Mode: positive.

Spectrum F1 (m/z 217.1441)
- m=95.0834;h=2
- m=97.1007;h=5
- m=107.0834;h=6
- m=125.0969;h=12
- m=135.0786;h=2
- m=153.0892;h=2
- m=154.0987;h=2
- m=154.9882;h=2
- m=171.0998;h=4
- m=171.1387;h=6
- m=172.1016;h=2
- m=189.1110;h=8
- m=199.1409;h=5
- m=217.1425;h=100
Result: Ion formula C11H21O4+; adduct and structure open. This scan alone may not settle the call. RT 4.3 min.

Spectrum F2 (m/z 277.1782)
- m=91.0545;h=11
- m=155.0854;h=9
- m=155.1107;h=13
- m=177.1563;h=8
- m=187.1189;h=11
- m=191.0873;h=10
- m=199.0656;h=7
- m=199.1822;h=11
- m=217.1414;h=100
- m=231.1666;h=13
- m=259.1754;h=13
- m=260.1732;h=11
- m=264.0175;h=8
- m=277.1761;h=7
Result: Ion formula C17H25O3+; adduct and structure open. This scan alone may not settle the call. Much of the strong signal is not assigned to this ion. RT 4.3 min.

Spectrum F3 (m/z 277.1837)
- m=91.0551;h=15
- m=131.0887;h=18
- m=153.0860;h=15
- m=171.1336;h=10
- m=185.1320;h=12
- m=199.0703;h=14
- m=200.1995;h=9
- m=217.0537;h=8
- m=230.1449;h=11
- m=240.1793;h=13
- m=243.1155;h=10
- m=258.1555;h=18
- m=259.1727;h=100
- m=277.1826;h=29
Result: Tentative composition C14H29O3S+. This scan alone may not settle the call. RT 4.4 min.
Candidates, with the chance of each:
17% sodium-tetradecyl-sulfate, CCCCC(CC)CCC(CC(C)C)OS(=O)(=O)O as [M+H-H2O]+
4% 4,4-bis(2-methylpropyl)cyclohexane-1-sulfonic acid, CC(C)CC1(CC(C)C)CCC(S(=O)(=O)O)CC1 as [M+H]+
79% other
Assigned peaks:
91.0551: C7H7+
131.0887: C7H15S+
259.1727: C14H27O2S+
277.1826: C14H29O3S+ precursor

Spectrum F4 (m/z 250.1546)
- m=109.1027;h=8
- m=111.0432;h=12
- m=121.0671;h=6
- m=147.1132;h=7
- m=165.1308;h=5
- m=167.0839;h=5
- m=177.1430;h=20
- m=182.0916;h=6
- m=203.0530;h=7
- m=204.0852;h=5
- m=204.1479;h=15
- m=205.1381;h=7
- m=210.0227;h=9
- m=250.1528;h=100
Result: Precursor loses CH2O2 to 204.1479, C5H8 to 182.0916. No formula scored well. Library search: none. RT 4.4 min.

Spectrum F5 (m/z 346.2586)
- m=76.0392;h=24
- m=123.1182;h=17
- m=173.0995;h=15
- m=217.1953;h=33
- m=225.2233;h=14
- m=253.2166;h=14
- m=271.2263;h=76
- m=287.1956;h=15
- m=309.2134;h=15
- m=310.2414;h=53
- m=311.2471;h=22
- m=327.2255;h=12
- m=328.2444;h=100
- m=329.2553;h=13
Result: Tentative composition C18H36NO5+. RT 4.4 min.

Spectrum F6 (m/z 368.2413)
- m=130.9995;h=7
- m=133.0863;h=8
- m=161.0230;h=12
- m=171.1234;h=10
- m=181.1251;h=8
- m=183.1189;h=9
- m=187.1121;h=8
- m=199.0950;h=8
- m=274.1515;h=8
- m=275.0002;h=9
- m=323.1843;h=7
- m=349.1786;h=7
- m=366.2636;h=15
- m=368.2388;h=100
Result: Tentative composition C18H35NNaO5+. This ion alone may not settle the call. RT 4.4 min.

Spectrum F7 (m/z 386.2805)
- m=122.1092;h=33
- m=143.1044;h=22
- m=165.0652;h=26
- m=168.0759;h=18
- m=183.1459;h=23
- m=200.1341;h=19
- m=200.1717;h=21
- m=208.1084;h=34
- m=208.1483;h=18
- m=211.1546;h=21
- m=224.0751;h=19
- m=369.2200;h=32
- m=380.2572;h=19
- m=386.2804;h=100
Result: Tentative composition C23H36N3O2+. This scan alone may not settle the call. RT 4.4 min.

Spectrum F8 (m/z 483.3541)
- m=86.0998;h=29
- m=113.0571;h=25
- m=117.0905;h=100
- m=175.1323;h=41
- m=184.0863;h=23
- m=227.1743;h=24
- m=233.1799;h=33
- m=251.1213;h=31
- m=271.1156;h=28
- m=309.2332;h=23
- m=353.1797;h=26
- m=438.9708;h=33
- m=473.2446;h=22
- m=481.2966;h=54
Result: Ion formula C24H51O9+; adduct and structure open. This scan alone may not settle the call. Much of the strong signal is not assigned to this ion. RT 4.4 min.

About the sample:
Source: Homo sapiens
Acquired on: maXis
Preparation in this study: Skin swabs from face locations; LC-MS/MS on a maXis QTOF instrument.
Time: day 14, 0 hours after use
Treatment: Colgate facial cleanser
Material: facial skin swab
Study: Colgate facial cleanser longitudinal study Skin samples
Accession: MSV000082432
